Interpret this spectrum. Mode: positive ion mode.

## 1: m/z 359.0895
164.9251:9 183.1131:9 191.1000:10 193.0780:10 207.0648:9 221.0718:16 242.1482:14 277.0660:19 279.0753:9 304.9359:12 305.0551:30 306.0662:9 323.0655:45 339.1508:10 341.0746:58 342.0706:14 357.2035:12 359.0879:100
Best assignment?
Best ion formula, uncertain: C20H16NaO5+. Retention time: 112 s.

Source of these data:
Species: Homo sapiens
MS platform: maXis impact HD
This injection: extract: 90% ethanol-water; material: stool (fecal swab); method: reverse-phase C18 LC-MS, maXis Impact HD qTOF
Data set: American Gut Phase 1 - Metabolomics
